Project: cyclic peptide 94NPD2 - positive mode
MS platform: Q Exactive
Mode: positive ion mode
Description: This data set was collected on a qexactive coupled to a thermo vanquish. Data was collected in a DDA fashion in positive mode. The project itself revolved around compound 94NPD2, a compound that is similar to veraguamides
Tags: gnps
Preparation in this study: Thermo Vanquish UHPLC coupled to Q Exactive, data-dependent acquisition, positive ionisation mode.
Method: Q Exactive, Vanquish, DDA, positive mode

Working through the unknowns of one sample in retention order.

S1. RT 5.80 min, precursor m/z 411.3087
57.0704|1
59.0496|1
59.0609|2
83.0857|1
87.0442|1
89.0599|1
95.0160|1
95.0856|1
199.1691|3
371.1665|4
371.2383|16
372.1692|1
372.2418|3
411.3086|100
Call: Fragments with one fitting formula: 95.0856 C7H11+, 87.0442 C4H7O2+, 59.0609 C2H7N2+, 57.0704 C4H9+. No formula scored well. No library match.

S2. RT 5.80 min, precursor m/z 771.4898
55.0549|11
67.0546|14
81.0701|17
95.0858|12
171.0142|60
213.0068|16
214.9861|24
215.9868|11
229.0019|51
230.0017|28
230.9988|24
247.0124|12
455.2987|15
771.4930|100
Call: Fragments with one fitting formula: 95.0858 C7H11+, 81.0701 C6H9+, 67.0546 C5H7+, 55.0549 C4H7+. No formula scored well. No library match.

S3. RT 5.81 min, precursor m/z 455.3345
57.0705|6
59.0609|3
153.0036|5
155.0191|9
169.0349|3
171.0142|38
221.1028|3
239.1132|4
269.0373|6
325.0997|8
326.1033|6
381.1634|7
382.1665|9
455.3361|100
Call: Fragments with one fitting formula: 59.0609 C2H7N2+, 57.0705 C4H9+. No formula scored well. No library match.

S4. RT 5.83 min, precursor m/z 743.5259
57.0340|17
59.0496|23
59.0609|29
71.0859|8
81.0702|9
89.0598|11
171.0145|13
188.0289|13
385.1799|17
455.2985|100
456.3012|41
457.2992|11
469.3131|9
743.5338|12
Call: Fragments with one fitting formula: 89.0598 C4H9O2+, 81.0702 C6H9+, 71.0859 C5H11+, 59.0609 C2H7N2+, 59.0496 C3H7O+, 57.0340 C3H5O+. No formula scored well. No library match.

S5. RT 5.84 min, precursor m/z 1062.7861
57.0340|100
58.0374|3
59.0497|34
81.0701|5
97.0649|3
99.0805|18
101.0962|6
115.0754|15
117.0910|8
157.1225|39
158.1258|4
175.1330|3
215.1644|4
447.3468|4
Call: Fragments with one fitting formula: 81.0701 C6H9+, 59.0497 C3H7O+, 57.0340 C3H5O+. No formula scored well. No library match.

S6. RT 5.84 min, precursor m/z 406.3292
57.0704|4 "C4H9+"
59.0608|3
71.0859|4 "C5H11+"
85.1012|3 "C6H13+"
89.0598|11
133.0859|5
171.0139|4
195.1229|8
229.0007|3
283.2630|11 "C18H35O2+ (loss of C5H10NNaO)"
360.3240|77 "C22H43NNaO+ (loss of CH2O2)"
361.3274|24
367.2602|3
406.3298|100 "C23H45NNaO3+ (precursor)"
Call: C23H45NNaO3+; most likely C23H45NO3 as [M+Na]+. No structure assigned. This ion alone may not settle the call.

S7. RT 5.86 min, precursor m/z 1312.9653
57.0340|10 "C3H5O+"
59.0497|100 "C3H7O+"
60.0530|3
87.0442|3
99.0805|4
115.0754|8 "C6H11O2+"
117.0911|30 "C6H13O2+"
175.1330|10 "C9H19O3+"
233.1749|3
447.3468|3
Call: Ion formula probably C66H138NO23+.
Structure candidates for C66H134O23 [M+NH4]+, most likely first: CC(O)COC(C)COC(C)COC(C)COC(C)COC(C)COC(C)COC(C)COC(C)COC(C)COC(C)COC(C)COC(C)COC(C)COC(C)COC(C)COC(C)COC(C)COC(C)COC(C)COC(C)COC(C)CO (18%); something else (82%)

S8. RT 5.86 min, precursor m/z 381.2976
57.0704|2 "C4H9+"
59.0496|2 "C3H7O+"
71.0860|2 "C5H11+"
85.1013|2 "C6H13+"
87.0442|11 "C4H7O2+"
89.0597|3
95.0158|1
95.0855|1 "C7H11+"
133.0856|1
145.0426|1
171.1382|12 "C10H19O2+"
327.1403|1
359.0287|1
381.2969|100 "C21H42NaO4+ (precursor)"
Call: Ion formula probably C21H42NaO4+. The call may need more than this one scan.
